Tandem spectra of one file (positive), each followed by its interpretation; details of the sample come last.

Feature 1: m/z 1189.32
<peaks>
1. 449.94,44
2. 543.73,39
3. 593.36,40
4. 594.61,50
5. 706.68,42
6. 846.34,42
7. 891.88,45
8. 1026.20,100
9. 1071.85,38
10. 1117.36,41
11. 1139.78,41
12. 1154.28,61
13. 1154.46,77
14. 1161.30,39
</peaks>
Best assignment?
The ion is C54H61O30+. Another ion of the same compound would help confirm this. Retention time: 34.4 min. Energy setting: 35.

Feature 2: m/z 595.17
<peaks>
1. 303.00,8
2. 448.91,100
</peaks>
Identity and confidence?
The ion is C27H31O15+. This scan alone may not settle the call. Retention time: 34.5 min. Energy setting: 35.

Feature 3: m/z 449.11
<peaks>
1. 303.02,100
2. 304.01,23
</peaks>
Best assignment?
The ion is C21H21O11+. May be an in-source fragment. Retention time: 34.5 min. Energy setting: 35.

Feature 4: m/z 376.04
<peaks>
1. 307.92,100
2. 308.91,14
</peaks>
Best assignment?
Tentative composition C15H17Cl3N3O2+. This scan alone may not settle the call. Retention time: 34.6 min. Energy setting: 35.

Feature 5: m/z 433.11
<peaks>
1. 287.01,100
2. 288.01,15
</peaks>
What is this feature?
Tentative composition C21H21O10+. May be an in-source fragment. Retention time: 34.7 min. Energy setting: 35.

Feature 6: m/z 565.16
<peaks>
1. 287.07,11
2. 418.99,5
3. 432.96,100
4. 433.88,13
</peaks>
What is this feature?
Tentative composition C26H29O14+. This scan alone may not settle the call. Retention time: 34.8 min. Energy setting: 35.

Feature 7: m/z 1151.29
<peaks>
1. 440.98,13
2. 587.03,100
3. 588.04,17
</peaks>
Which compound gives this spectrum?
Tentative composition C52H56NaO28+. Another ion of the same compound would help confirm this. Retention time: 34.8 min. Energy setting: 35.

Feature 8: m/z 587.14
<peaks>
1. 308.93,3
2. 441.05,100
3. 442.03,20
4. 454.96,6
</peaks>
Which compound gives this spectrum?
Tentative composition C26H28NaO14+. Another ion of the same compound would help confirm this. Retention time: 34.8 min. Energy setting: 35.

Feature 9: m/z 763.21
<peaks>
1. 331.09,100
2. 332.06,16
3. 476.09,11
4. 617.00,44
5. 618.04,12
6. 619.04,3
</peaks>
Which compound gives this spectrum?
The ion is C33H40NaO19+. Another ion of the same compound would help confirm this. Retention time: 35.2 min. Energy setting: 35.

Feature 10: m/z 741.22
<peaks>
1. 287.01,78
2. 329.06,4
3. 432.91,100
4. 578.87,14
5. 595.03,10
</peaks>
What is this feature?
The ion is C33H41O19+. This scan alone may not settle the call. Retention time: 35.2 min. Energy setting: 35.

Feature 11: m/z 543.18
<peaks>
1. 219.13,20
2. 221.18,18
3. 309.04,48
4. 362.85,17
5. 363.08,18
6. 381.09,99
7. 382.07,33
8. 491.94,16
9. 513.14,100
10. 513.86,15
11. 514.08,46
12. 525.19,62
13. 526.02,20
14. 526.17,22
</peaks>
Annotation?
Tentative composition C26H32NaO11+. The call may need more than this one scan. Retention time: 35.7 min. Energy setting: 35.

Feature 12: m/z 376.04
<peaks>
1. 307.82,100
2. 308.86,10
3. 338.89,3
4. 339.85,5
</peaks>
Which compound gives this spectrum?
The ion is C15H17Cl3N3O2+. This scan alone may not settle the call. Retention time: 35.8 min. Energy setting: 35.

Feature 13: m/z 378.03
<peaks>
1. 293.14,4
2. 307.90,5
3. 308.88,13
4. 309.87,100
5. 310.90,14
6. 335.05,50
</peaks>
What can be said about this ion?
Tentative composition C15H17Cl3N3O2+. The selected precursor is its M+2 isotope peak. Retention time: 35.8 min. Energy setting: 35.

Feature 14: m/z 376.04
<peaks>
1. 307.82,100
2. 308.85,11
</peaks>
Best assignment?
Tentative composition C15H17Cl3N3O2+. This scan alone may not settle the call. Retention time: 36.2 min. Energy setting: 35.

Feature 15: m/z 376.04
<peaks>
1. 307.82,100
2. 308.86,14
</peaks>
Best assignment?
Tentative composition C15H17Cl3N3O2+. This scan alone may not settle the call. Retention time: 36.3 min. Energy setting: 35.

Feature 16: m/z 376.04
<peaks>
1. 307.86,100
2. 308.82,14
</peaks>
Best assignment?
Tentative composition C15H17Cl3N3O2+. This scan alone may not settle the call. Retention time: 36.4 min. Energy setting: 35.

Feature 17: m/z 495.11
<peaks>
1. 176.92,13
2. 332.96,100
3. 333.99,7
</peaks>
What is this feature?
The ion is C22H23O13+. This scan alone may not settle the call. Retention time: 36.5 min. Energy setting: 35.

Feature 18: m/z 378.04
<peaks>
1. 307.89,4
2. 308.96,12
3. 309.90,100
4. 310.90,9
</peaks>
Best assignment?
Tentative composition C15H17Cl3N3O2+. The selected precursor is its M+2 isotope peak. Retention time: 36.5 min. Energy setting: 35.

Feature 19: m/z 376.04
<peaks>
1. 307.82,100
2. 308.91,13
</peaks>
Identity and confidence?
Tentative composition C15H17Cl3N3O2+. This scan alone may not settle the call. Retention time: 36.5 min. Energy setting: 35.

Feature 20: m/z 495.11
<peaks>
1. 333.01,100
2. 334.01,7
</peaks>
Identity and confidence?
The ion is C22H23O13+. This scan alone may not settle the call. Retention time: 36.6 min. Energy setting: 35.

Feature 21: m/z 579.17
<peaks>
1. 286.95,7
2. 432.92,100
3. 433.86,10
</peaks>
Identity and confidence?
The ion is C27H31O14+. This scan alone may not settle the call. Retention time: 36.6 min. Energy setting: 35.

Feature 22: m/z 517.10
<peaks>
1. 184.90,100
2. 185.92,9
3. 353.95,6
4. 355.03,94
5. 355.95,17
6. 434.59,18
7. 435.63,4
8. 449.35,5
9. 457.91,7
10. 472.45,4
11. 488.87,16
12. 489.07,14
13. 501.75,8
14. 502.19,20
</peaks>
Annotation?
The ion is C22H22NaO13+. Another ion of the same compound would help confirm this. Retention time: 36.6 min. Energy setting: 35.

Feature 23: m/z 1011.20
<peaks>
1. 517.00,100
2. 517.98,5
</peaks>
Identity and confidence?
C44H44NaO26+; most likely C22H22O13 as [2M+Na]+. No structure assigned. Class: Flavonoids. Another ion of the same compound would help confirm this. (p = 0.89). Retention time: 36.6 min. Energy setting: 35.

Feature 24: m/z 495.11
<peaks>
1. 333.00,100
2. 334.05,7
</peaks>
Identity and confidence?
The ion is C22H23O13+. This scan alone may not settle the call. Retention time: 36.7 min. Energy setting: 35.

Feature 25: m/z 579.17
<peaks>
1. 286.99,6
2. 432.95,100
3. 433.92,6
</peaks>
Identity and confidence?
The ion is C27H31O14+. This scan alone may not settle the call. Retention time: 36.7 min. Energy setting: 35.

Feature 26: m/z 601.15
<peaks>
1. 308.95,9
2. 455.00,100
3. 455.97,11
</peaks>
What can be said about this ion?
The ion is C27H30NaO14+. Another ion of the same compound would help confirm this. Retention time: 36.7 min. Energy setting: 35.

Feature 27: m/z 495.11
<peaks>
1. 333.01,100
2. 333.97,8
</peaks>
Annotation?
The ion is C22H23O13+. This scan alone may not settle the call. Retention time: 36.8 min. Energy setting: 35.

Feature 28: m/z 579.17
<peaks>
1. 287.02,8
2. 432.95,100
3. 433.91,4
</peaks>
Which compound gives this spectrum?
The ion is C27H31O14+. This scan alone may not settle the call. Retention time: 36.8 min. Energy setting: 35.

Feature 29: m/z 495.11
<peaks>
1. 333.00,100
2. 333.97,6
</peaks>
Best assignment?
The ion is C22H23O13+. This scan alone may not settle the call. Retention time: 36.8 min. Energy setting: 35.

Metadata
Study organism: Lotus japonicus
Acquired on: LTQ-FT (Thermo Fisher Scientific)
This injection: organism: Lotus japonicus; ecotype: B-129; tissue: stem
Dataset: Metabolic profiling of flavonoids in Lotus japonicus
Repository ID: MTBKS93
